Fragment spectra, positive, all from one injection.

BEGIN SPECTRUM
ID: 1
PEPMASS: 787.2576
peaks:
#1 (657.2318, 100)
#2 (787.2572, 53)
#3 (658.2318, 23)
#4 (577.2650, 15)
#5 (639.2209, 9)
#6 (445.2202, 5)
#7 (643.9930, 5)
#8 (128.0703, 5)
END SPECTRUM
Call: Ion formula probably C31H44N6O16P+. Class: Organooxygen compounds. Confidence 0.86. Retention time: 2.7 min.
Ranked candidates for C31H44N6O16P [M]+: CC1Nc2nc(N)[nH]c(=O)c2[N+]2=CN(c3ccc(CC(O)C(O)C(O)COC4OC(COP(=O)(O)OC(CCC(=O)O)C(=O)O)C(O)C4O)cc3)C(C)C12, p=0.30 | other, p=0.70
Peaks: 128.0703 C6H10NO2+ | 787.2572 precursor

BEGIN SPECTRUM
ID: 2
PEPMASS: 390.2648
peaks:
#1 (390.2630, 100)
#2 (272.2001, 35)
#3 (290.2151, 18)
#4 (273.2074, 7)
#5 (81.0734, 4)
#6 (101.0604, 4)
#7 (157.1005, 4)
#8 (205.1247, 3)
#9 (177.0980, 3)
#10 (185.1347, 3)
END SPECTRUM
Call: The ion is C23H36NO4+. This scan alone may not settle the call. Confidence 0.97. Retention time: 4.5 min.
Peaks: 101.0604 C5H9O2+ | 272.2001 C18H26NO+ | 273.2074 C15H29O4+ | 390.2630 precursor

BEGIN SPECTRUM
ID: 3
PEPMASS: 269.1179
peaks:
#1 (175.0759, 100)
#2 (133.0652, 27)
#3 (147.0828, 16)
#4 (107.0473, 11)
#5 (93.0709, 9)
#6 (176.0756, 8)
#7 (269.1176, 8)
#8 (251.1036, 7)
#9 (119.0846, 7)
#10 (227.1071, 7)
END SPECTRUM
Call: Ion formula probably C17H17O3+. This scan alone may not settle the call. Confidence 0.69. Retention time: 4.4 min.
Peaks: 93.0709 C7H9+ | 133.0652 C9H9O+ | 175.0759 C11H11O2+ | 227.1071 C15H15O2+ | 269.1176 precursor

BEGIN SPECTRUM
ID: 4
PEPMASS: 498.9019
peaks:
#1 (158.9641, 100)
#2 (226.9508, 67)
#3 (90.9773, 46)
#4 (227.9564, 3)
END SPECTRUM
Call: Probably not a sample metabolite as such: salt cluster ion, C7H3O10F6Na6+. Confidence 0.96. Retention time: 12.2 min.

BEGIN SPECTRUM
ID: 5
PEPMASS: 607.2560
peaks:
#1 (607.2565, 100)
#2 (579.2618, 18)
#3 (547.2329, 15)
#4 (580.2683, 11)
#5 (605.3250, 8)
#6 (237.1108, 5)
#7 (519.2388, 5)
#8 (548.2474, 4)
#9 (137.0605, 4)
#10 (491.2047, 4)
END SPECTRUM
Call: Ion formula probably C35H35N4O6+. Confidence 0.70. Retention time: 7.6 min.
Peaks: 137.0605 C8H9O2+ | 491.2047 C27H29N3O6+• | 519.2388 C32H31N4O3+ | 547.2329 C33H31N4O4+ | 579.2618 C34H35N4O5+ | 607.2565 precursor

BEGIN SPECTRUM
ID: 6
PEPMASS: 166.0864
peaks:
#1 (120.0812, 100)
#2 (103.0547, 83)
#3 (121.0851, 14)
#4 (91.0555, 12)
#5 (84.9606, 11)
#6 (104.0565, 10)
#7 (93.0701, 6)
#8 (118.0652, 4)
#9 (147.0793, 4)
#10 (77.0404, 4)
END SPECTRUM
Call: Likely Phenylalanine, NC(Cc1ccccc1)C(=O)O (C9H11NO2, [M+H]+). Class: Carboxylic acids and derivatives. This scan alone may not settle the call. Confidence 0.89. Retention time: 0.5 min.
Ranked candidates for C9H11NO2 [M+H]+: Phenylalanine, NC(Cc1ccccc1)C(=O)O, p=0.89 | other, p=0.11
Peaks: 93.0701 C7H9+ | 103.0547 C8H7+ | 118.0652 C8H8N+ | 120.0812 C8H10N+ phenylalanine immonium

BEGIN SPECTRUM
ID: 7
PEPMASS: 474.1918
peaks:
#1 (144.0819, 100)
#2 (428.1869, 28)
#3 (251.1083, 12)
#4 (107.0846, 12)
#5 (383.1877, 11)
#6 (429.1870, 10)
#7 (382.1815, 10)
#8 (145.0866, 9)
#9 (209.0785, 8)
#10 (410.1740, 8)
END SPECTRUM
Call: Losses from the precursor: CH2O2 to 428.1869. By mass alone: 144.0819 C10H10N+. Formula candidates: C20H32N3O8S+ 0.13. Retention time: 4.9 min.

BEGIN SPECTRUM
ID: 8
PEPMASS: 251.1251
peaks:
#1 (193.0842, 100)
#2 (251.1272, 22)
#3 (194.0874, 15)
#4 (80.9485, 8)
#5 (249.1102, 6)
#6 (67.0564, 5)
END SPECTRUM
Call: C12H20NaO4+; most likely C12H20O4 as [M+Na]+. No structure assigned. Confidence 0.71. Retention time: 9.7 min.
Peaks: 193.0842 C9H14NaO3+ | 251.1272 precursor

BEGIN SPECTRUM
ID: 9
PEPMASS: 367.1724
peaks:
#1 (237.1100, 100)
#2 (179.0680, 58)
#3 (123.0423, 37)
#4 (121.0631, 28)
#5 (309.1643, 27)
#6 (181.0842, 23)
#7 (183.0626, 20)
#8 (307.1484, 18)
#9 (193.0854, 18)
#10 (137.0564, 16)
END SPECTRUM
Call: C17H28NaO7+; most likely C17H28O7 as [M+Na]+. No structure assigned. This scan alone may not settle the call. Confidence 0.77. Retention time: 11.0 min.
Peaks: 121.0631 C6H10NaO+ | 179.0680 C8H12NaO3+ | 181.0842 C8H14NaO3+ | 183.0626 C7H12NaO4+ | 193.0854 C11H13O3+

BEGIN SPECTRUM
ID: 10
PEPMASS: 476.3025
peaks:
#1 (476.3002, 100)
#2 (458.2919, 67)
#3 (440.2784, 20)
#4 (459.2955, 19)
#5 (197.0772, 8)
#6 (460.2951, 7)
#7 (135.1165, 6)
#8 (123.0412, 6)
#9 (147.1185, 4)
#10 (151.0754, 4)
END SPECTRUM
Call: Ion formula probably C27H42NO6+. This scan alone may not settle the call. Confidence 0.88. Retention time: 4.7 min.
Peaks: 135.1165 C10H15+ | 151.0754 C9H11O2+ | 440.2784 C27H38NO4+ | 458.2919 C27H40NO5+ | 476.3002 precursor

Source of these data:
Sample origin: Rhinoceros unicornis
MS platform: maXis
Study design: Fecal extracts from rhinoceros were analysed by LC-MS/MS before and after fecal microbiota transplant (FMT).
Sample metadata: extract: methanol; method: maXis C18 UHPLC positive; material: feces
Dataset: SD Zoo - Rhino FMT - Maxis
